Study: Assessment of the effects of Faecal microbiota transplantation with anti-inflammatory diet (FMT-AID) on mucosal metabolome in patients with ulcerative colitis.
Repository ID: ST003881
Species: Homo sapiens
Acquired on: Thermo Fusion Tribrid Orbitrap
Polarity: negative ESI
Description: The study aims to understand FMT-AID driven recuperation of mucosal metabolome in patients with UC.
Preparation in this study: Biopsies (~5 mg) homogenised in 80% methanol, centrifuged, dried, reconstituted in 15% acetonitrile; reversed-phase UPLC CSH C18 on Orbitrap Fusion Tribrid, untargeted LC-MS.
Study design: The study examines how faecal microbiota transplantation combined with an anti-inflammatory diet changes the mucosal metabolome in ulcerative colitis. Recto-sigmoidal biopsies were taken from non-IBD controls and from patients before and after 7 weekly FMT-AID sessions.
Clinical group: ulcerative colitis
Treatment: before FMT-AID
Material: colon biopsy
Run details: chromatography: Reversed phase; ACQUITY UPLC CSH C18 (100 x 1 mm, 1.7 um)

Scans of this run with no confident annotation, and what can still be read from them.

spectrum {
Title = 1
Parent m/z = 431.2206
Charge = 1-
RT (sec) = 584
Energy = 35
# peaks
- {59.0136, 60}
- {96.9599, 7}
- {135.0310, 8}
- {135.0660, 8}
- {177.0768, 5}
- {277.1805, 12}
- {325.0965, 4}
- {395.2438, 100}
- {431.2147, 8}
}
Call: [M+Cl]- of C22H36O6; best candidate, uncertain: CC(C)(C)c1cc(CCC(=O)OCC(CO)(CO)CO)cc(C(C)(C)C)c1O. Confidence 0.60.
Fragment ions: 59.0136 C2H3O2-; 135.0660 C5H11O4-; 177.0768 C7H13O5-; 277.1805 C17H25O3-; 395.2438 C22H35O6-
Structure candidates for C22H36O6 [M+Cl]-, most likely first: CC(C)(C)c1cc(CCC(=O)OCC(CO)(CO)CO)cc(C(C)(C)C)c1O: 0.60; CCCCc1cc(CCC(=O)OCC(CO)(CO)CO)cc(CCCC)c1O: 0.06; not listed: 0.34

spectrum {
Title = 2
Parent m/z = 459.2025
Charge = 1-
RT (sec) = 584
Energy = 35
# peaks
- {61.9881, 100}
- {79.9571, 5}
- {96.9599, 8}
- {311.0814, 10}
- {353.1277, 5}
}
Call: Tentative composition C25H31O8-. A better scan would help confirm this. Much of the strong signal is not assigned to this ion.

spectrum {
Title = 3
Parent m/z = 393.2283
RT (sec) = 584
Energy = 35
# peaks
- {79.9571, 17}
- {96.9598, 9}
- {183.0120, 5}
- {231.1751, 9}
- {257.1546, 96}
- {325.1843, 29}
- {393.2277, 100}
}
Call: C22H33O6-; most likely C22H34O6 as [M-H]-. No structure assigned. Confidence 0.74.
Fragment ions: 231.1751 C16H23O-; 257.1546 C17H21O2-; 393.2277 C22H33O6- precursor
Structure candidates for C22H34O6 [M-H]-, most likely first: CC(C)(C)c1cc(C=CC(=O)OCC(CO)(CO)CO)cc(C(C)(C)C)c1O (in silico): 0.20; not listed: 0.80

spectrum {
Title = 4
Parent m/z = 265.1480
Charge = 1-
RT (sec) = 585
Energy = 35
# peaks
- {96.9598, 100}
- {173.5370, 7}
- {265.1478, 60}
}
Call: [M-H]- of C12H26O4S; probably Dodecyl sulfate, CCCCCCCCCCCCOS(=O)(=O)O or a near isomer. Likely class: Organic sulfuric acids and derivatives. Confidence 0.80.
Fragment ions: 96.9598 HO4S-; 265.1478 C12H25O4S- precursor
Structure candidates for C12H26O4S [M-H]-, most likely first: Dodecyl sulfate, CCCCCCCCCCCCOS(=O)(=O)O: 0.80; not listed: 0.20

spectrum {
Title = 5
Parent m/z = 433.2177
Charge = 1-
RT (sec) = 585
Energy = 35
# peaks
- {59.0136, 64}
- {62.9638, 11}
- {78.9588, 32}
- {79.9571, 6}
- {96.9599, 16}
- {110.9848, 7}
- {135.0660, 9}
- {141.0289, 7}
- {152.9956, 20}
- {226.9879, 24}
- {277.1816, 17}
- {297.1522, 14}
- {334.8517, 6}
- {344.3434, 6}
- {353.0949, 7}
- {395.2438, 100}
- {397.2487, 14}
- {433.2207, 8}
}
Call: Tentative composition C22H36ClO6-. The selected precursor is its M+2 isotope peak. Confidence 0.74.

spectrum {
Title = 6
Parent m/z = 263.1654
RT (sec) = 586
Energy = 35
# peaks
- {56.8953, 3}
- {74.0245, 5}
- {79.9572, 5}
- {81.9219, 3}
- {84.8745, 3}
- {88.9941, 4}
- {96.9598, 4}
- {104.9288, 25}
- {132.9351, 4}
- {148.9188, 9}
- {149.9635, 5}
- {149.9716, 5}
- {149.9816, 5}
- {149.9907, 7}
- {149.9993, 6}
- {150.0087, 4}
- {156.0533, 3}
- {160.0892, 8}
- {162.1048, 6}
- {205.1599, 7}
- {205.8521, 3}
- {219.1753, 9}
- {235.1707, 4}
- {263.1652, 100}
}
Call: Ion formula C16H23O3-; adduct and structure open. May be an in-source fragment.

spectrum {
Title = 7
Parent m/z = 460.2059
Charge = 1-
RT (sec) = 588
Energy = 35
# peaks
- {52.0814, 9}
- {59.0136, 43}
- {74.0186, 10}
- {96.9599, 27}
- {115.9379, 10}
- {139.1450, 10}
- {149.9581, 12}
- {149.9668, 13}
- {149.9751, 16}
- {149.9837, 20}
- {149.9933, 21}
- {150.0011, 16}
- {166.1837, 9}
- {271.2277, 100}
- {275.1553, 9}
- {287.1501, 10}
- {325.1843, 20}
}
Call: Tentative composition C25H31O8-. The selected precursor is its M+1 isotope peak.

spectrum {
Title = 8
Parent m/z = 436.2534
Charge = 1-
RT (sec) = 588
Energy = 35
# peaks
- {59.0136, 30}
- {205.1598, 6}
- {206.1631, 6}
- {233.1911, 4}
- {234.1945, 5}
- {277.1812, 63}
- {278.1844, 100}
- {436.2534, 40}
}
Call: C23H35N2O6-; most likely C23H36N2O6 as [M-H]-. No structure assigned. The selected precursor is its M+1 isotope peak. Confidence 0.90.
